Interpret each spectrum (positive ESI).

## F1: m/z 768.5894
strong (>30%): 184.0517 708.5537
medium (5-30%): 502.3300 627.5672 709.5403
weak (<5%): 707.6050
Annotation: Tentative composition C44H83NO7P+. This scan alone may not settle the call. (p = 0.81). RT 20.3 min.
Peak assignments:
  502.3300 = C26H49NO6P+
  709.5403 = C41H76NO6P+•

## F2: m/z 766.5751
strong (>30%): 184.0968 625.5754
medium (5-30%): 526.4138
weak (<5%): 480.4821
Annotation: Tentative composition C44H81NO7P+. This scan alone may not settle the call. (p = 0.73). RT 19.6 min.
Peak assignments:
  184.0968 = C9H14NO3+

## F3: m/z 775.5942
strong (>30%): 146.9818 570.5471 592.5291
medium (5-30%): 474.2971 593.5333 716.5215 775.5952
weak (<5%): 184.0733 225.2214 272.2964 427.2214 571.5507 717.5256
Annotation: Tentative composition C42H84N2O8P+. Likely class: Glycerophospholipids. This scan alone may not settle the call. (p = 0.78). RT 19.4 min.
Peak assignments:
  184.0733 = C5H15NO4P+
  474.2971 = C24H45NO6P+
  592.5291 = C37H70NO4+
  716.5215 = C39H75NO8P+ loss of C3H9N
  775.5952 = precursor

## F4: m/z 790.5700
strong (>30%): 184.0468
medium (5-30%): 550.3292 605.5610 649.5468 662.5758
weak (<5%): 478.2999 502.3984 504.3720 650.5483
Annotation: Tentative composition C46H81NO7P+. This scan alone may not settle the call. RT 19.2 min.

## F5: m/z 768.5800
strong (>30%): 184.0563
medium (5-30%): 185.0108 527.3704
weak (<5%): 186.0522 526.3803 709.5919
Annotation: Tentative composition C44H81NO7P+. The selected precursor is its M+2 isotope peak. RT 19.7 min.

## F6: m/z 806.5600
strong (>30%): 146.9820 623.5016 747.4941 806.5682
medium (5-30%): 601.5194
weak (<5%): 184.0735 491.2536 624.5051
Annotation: Tentative composition C44H82NNaO8P+. (p = 0.74). RT 19.5 min.
Peak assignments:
  146.9820 = C2H5NaO4P+
  601.5194 = C39H69O4+
  747.4941 = C41H73NaO8P+ loss of C3H9N
  806.5682 = precursor

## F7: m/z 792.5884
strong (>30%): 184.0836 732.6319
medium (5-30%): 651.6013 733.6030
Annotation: Tentative composition C46H83NO7P+. This scan alone may not settle the call. Some main peaks are unassigned, so the spectrum may be mixed. RT 19.5 min.

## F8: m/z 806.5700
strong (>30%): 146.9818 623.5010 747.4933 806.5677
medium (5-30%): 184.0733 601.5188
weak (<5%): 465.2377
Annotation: Probably PC 36:3, C44H82NO8P, as [M+Na]+. (p = 0.84). RT 19.4 min.
Peak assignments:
  146.9818 = C2H5NaO4P+
  747.4933 = C41H73NaO8P+ loss of C3H9N
  806.5677 = precursor

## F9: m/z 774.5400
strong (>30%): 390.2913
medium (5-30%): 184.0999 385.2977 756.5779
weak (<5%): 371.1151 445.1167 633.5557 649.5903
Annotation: Tentative composition C45H77NO7P+. This scan alone may not settle the call. (p = 0.89). RT 19.9 min.
Peak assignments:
  385.2977 = C25H39NO2+•

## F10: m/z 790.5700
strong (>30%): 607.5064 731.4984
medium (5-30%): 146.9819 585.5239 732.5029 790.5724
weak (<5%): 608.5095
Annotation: C44H82NNaO7P+; most likely C44H82NO7P as [M+Na]+. No structure assigned. (p = 0.74). RT 20.0 min.
Peak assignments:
  146.9819 = C2H5NaO4P+
  731.4984 = C41H73NaO7P+ loss of C3H9N
  790.5724 = precursor

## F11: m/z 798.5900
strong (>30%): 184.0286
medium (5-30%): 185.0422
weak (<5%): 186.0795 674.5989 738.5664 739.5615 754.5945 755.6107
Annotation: Tentative composition C45H83NO8P+. The selected precursor is its M+2 isotope peak. (p = 0.60). RT 19.8 min.

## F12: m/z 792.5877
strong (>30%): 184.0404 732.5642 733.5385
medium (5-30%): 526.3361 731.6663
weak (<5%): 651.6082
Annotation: Tentative composition C46H83NO7P+. RT 20.0 min.

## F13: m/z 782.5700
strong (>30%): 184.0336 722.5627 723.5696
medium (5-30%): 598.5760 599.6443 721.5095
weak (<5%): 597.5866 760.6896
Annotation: Tentatively the lipid PC 36:4 (C44H80NO8P, [M+H]+). This scan alone may not settle the call. (p = 0.52). RT 19.2 min.
Peak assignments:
  598.5760 = C37H76NO4+
  722.5627 = C43H79O6P+•
  723.5696 = C43H80O6P+ loss of CHNO2

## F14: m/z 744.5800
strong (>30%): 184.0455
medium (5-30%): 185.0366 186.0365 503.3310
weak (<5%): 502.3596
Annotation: Tentative composition C42H81NO7P+. The selected precursor is its M+2 isotope peak. RT 20.0 min.

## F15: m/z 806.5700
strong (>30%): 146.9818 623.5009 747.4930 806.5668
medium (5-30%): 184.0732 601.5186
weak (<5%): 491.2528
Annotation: Probably PC 36:3, C44H82NO8P, as [M+Na]+. (p = 0.84). RT 19.7 min.
Peak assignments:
  146.9818 = C2H5NaO4P+
  747.4930 = C41H73NaO8P+ loss of C3H9N
  806.5668 = precursor

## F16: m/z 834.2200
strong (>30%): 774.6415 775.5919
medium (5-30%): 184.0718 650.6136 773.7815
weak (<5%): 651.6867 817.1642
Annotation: Likely siloxane background ion. This scan alone may not settle the call. (p = 0.83). RT 20.1 min.

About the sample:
Instrument: LTQ Velos ETD
Run details: method: LC-MS/MS lipidomics positive mode; run type: pooled QC
Dataset: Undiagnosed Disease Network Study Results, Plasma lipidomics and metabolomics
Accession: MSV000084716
